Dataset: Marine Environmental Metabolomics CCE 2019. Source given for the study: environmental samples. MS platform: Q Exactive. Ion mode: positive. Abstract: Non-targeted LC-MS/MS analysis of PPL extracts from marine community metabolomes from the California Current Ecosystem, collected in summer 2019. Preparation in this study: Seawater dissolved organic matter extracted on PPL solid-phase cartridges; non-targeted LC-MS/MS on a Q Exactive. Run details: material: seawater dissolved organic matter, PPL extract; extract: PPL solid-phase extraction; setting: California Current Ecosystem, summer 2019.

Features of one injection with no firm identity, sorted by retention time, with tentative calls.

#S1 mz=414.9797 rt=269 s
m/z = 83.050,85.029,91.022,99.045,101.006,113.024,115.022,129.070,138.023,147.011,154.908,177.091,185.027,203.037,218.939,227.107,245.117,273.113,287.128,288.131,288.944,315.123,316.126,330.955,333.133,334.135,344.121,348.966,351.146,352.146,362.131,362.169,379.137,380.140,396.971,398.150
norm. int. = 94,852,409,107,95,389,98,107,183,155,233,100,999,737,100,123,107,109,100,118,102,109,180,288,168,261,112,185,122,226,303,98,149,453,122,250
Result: Mass differences fit H2O to 396.971. Low-mass fragments fit 129.070 C10H9+, 113.024 C5H5O3+, 99.045 C5H7O2+, 85.029 C4H5O2+, 83.050 C5H7O+. Tentative formulas, best first: C17H13Cl2O6S+ (45% of fragment height).

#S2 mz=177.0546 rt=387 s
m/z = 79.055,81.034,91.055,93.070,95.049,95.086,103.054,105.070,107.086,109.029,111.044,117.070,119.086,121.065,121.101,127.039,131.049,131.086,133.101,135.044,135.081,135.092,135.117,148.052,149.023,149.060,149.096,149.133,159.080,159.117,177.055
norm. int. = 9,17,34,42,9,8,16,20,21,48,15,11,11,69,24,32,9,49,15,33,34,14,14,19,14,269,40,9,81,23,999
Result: Ion formula C10H9O3+; adduct and structure open. A better scan would help confirm this. (p = 0.98).
Peak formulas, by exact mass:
- 81.034 C5H5O+
- 91.055 C7H7+
- 93.070 C7H9+
- 103.054 C8H7+
- 105.070 C8H9+
- 109.029 C6H5O2+
- 111.044 C6H7O2+
- 121.065 C8H9O+
- 127.039 C6H7O3+
- 135.044 C8H7O2+
- 149.023 C8H5O3+
- 149.060 C9H9O2+
- 177.055 precursor

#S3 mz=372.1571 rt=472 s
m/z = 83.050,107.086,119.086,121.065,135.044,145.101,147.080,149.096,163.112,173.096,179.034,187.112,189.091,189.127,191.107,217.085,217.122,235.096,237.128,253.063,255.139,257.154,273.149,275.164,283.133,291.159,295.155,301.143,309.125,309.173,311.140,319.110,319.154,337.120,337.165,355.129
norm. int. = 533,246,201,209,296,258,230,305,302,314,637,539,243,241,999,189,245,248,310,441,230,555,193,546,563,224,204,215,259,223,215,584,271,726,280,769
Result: Likely formula C18H23ClO5 ([M+NH4]+, ion C18H27ClNO5+). (p = 0.87).
Peak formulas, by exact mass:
- 83.050 C5H7O+
- 107.086 C8H11+
- 119.086 C9H11+
- 121.065 C8H9O+
- 135.044 C8H7O2+
- 147.080 C10H11O+
- 149.096 C10H13O+
- 163.112 C11H15O+
- 173.096 C12H13O+
- 179.034 C9H7O4+
- 187.112 C13H15O+
- 189.091 C12H13O2+
- 189.127 C13H17O+
- 191.107 C12H15O2+
- 237.128 C17H17O+
- 253.063 C13H14ClO3+
- 255.139 C17H19O2+
- 257.154 C17H21O2+
- 273.149 C17H21O3+
- 275.164 C17H23O3+
- 295.155 C16H23O5+
- 319.110 C18H20ClO3+
- 337.120 C18H22ClO4+

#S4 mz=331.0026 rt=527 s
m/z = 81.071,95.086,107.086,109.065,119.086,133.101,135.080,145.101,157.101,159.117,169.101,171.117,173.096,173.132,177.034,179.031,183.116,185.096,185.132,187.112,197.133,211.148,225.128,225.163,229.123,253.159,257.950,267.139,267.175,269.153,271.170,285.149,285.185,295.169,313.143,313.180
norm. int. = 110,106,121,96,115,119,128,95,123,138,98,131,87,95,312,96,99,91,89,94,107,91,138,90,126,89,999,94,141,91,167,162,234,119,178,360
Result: Low-mass fragments fit 119.086 C9H11+, 109.065 C7H9O+, 107.086 C8H11+, 95.086 C7H11+, 81.071 C6H9+.

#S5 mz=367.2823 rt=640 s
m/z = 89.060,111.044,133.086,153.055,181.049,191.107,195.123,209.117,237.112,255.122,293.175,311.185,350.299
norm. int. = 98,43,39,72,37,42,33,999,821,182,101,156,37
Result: Low-mass fragments fit 153.055 C8H9O3+, 89.060 C4H9O2+.
